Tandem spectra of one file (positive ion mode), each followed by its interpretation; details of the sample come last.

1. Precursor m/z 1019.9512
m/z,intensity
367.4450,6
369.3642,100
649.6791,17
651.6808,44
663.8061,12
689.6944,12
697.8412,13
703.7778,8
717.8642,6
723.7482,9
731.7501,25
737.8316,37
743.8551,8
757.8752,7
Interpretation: Best ion formula, uncertain: C72H123O2+. A better scan would help confirm this. Some main peaks are unassigned, so the spectrum may be mixed. Eluted at 29.5 min.

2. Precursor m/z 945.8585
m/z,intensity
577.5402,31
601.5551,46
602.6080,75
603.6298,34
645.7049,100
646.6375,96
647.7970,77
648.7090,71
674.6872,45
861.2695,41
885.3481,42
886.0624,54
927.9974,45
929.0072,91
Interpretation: Ion formula C59H113N2O6+; adduct and structure open. This ion alone may not settle the call. Eluted at 28.8 min.

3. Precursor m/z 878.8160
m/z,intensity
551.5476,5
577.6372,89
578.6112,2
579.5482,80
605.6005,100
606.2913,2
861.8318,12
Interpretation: Best ion formula, uncertain: C55H108NO6+. Eluted at 28.7 min.

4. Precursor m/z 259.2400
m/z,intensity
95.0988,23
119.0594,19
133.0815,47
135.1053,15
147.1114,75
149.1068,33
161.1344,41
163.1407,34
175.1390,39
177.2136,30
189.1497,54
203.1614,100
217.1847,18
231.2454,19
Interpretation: Mass differences fit CO to 231.2454. Eluted at 29.4 min.

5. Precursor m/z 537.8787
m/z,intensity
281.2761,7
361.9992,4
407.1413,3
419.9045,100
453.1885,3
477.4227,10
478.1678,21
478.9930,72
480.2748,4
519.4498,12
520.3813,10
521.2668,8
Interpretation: Likely inorganic or metal-containing ion. A better scan would help confirm this. Eluted at 29.6 min.

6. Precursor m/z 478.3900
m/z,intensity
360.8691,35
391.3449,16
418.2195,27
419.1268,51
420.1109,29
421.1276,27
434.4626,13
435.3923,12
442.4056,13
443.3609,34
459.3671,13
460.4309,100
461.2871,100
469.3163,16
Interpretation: Best ion formula, uncertain: C29H52NO4+. A better scan would help confirm this. Some main peaks are unassigned, so the spectrum may be mixed. Eluted at 29.1 min.

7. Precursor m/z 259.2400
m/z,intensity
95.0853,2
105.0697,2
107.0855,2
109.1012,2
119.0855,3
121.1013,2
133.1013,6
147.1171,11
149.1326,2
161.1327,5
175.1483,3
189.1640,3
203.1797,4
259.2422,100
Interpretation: By mass alone: 109.1012 C8H13+, 107.0855 C8H11+, 105.0697 C8H9+, 95.0853 C7H11+. Eluted at 28.6 min.

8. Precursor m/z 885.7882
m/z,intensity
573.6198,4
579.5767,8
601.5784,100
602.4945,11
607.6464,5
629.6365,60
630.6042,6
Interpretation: C55H106NaO6+; most likely C55H106O6 as [M+Na]+. No structure assigned. Likely class: Glycerolipids. A better scan would help confirm this. Eluted at 29.5 min.
Annotated peaks: 601.5784 C37H77O5+

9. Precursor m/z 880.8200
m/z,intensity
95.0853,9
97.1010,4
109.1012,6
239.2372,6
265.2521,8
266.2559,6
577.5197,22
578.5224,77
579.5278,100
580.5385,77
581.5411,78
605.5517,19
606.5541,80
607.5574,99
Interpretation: Ion formula C55H108NO6+; adduct and structure open. The selected precursor is its M+2 isotope peak. Eluted at 28.8 min.

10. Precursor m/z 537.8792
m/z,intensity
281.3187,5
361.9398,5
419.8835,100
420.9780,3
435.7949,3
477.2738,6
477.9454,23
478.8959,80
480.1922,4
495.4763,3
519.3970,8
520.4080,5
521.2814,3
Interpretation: Likely inorganic or metal-containing ion. Eluted at 29.0 min.

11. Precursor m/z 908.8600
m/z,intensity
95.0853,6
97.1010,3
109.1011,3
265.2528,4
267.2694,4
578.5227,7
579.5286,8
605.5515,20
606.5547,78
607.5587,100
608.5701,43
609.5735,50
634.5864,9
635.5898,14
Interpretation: Ion formula C57H114NO6+; adduct and structure open. A better scan would help confirm this. Eluted at 29.5 min.

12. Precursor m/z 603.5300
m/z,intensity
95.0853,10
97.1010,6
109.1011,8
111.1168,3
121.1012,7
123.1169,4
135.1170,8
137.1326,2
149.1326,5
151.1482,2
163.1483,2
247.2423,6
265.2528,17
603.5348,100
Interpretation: By mass alone: 163.1483 C12H19+, 151.1482 C11H19+, 149.1326 C11H17+, 137.1326 C10H17+, 135.1170 C10H15+, 123.1169 C9H15+, 121.1012 C9H13+, 111.1168 C8H15+, 109.1011 C8H13+, 97.1010 C7H13+, 95.0853 C7H11+. Eluted at 28.8 min.

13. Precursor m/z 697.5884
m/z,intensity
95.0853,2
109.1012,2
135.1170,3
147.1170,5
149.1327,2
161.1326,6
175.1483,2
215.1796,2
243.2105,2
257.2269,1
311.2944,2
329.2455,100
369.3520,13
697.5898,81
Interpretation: C47H78NaO2+; most likely C47H78O2 as [M+Na]+. No structure assigned. Likely class: Steroids and steroid derivatives. Eluted at 28.7 min.
Annotated peaks: 147.1170 C11H15+; 161.1326 C12H17+; 329.2455 C20H34NaO2+; 369.3520 C27H45+; 697.5898 C47H78NaO2+ (precursor)

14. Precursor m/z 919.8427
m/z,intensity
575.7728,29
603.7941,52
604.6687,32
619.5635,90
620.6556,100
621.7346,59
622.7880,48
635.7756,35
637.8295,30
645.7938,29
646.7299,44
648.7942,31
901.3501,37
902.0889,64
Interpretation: Best ion formula, uncertain: C57H111N2O6+. This ion alone may not settle the call. Eluted at 28.8 min.

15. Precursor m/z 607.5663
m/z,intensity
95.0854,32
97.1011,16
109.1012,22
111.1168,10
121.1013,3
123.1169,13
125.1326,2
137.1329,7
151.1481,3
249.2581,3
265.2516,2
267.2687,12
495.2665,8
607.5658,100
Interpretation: Ion formula C39H75O4+; adduct and structure open. Likely class: Glycerolipids. Eluted at 29.6 min.
Annotated peaks: 95.0854 C7H11+; 97.1011 C7H13+; 109.1012 C8H13+; 111.1168 C8H15+; 121.1013 C9H13+; 123.1169 C9H15+; 125.1326 C9H17+; 137.1329 C10H17+; 151.1481 C11H19+; 249.2581 C18H33+; 265.2516 C18H33O+; 267.2687 C18H35O+; 607.5658 C39H75O4+ (precursor)

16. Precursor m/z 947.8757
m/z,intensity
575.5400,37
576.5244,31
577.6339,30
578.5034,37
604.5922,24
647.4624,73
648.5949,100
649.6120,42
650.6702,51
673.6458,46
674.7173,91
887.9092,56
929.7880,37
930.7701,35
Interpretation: Best ion formula, uncertain: C59H115N2O6+. A better scan would help confirm this. Eluted at 29.5 min.
Annotated peaks: 575.5400 C38H71O3+; 576.5244 C36H68N2O3+•; 578.5034 C35H66N2O4+•; 648.5949 C41H78NO4+; 649.6120 C42H81O4+; 673.6458 C40H85N2O5+; 674.7173 C46H92NO+

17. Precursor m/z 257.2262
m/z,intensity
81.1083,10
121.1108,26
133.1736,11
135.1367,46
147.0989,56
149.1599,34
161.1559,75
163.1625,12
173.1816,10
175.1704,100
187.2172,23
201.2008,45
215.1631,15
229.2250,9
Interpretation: Ion formula C19H29+; adduct and structure open. A better scan would help confirm this. Some main peaks are unassigned, so the spectrum may be mixed. Eluted at 29.4 min.

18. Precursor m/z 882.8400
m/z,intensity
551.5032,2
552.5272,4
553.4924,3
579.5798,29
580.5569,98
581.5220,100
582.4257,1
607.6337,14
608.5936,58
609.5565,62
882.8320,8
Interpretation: Best ion formula, uncertain: C55H110NO6+. The selected precursor is its M+2 isotope peak. Eluted at 29.5 min.

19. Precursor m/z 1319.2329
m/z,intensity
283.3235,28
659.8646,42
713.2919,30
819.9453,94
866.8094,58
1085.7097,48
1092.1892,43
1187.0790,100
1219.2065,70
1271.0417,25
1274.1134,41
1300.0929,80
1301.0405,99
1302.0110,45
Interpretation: Best ion formula, uncertain: C90H160NO4+. This ion alone may not settle the call. Eluted at 29.3 min.

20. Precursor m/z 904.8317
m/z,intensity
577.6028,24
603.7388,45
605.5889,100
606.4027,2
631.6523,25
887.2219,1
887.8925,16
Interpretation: C57H110NO6+; most likely C57H106O6 as [M+NH4]+. No structure assigned. Eluted at 28.7 min.

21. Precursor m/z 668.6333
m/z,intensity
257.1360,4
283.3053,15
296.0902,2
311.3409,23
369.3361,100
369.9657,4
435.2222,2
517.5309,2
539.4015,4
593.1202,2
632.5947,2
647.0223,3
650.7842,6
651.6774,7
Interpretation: Best ion formula, uncertain: C45H82NO2+. Eluted at 29.4 min.

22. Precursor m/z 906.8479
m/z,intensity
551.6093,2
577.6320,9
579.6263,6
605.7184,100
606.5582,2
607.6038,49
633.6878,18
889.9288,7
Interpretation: Best ion formula, uncertain: C57H112NO6+. Eluted at 29.4 min.

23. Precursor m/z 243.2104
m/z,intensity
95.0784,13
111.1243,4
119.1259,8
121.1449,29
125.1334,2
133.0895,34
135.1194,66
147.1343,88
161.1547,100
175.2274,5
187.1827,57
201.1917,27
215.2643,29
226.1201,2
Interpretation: Ion formula C18H27+; adduct and structure open. A better scan would help confirm this. Some main peaks are unassigned, so the spectrum may be mixed. Eluted at 29.3 min.

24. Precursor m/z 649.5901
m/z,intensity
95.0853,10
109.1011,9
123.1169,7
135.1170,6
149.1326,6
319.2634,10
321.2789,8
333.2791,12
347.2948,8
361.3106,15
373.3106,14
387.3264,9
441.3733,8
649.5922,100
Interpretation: Tentatively the lipid CE 18:2 (C45H76O2, [M+H]+). Eluted at 28.6 min.
Annotated peaks: 95.0853 C7H11+; 109.1011 C8H13+; 123.1169 C9H15+; 135.1170 C10H15+; 149.1326 C11H17+; 319.2634 C21H35O2+; 321.2789 C21H37O2+; 333.2791 C22H37O2+; 347.2948 C23H39O2+; 361.3106 C24H41O2+; 373.3106 C25H41O2+; 387.3264 C26H43O2+; 441.3733 C30H49O2+; 649.5922 C45H77O2+ (precursor)

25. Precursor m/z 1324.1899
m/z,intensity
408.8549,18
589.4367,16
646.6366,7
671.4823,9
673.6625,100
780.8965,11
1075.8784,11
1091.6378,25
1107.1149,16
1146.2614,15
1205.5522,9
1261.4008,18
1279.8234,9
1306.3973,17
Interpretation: Ion formula C90H156NaO4+; adduct and structure open. This ion alone may not settle the call. Eluted at 29.3 min.

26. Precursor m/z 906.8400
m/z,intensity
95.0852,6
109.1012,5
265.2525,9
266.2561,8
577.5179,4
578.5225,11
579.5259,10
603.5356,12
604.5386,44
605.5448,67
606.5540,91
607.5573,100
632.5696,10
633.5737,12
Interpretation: Best ion formula, uncertain: C57H110NO6+. The selected precursor is its M+2 isotope peak. Eluted at 28.7 min.

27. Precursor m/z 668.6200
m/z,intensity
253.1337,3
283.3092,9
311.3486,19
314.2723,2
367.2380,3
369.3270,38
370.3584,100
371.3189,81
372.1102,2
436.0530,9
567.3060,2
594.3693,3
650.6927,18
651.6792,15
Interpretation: Best ion formula, uncertain: C41H82NO5+. A better scan would help confirm this. Eluted at 28.7 min.

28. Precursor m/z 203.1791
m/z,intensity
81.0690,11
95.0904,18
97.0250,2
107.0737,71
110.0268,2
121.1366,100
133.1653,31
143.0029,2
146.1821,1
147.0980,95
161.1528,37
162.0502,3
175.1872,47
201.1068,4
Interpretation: Best ion formula, uncertain: C15H23+. A better scan would help confirm this. Some main peaks are unassigned, so the spectrum may be mixed. Eluted at 28.6 min.

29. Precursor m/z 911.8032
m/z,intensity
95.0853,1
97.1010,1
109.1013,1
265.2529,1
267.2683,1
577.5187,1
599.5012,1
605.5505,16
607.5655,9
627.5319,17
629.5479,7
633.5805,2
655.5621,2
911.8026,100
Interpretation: C57H108NaO6+; most likely C57H108O6 as [M+Na]+. No structure assigned. Likely class: Glycerolipids. Eluted at 29.7 min.
Annotated peaks: 95.0853 C7H11+; 97.1010 C7H13+; 109.1013 C8H13+; 265.2529 C18H33O+; 267.2683 C18H35O+; 599.5012 C37H68NaO4+; 605.5505 C39H73O4+; 627.5319 C39H72NaO4+; 655.5621 C41H76NaO4+; 911.8026 C57H108NaO6+ (precursor)

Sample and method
Mass spectrometer: LTQ Velos ETD
Study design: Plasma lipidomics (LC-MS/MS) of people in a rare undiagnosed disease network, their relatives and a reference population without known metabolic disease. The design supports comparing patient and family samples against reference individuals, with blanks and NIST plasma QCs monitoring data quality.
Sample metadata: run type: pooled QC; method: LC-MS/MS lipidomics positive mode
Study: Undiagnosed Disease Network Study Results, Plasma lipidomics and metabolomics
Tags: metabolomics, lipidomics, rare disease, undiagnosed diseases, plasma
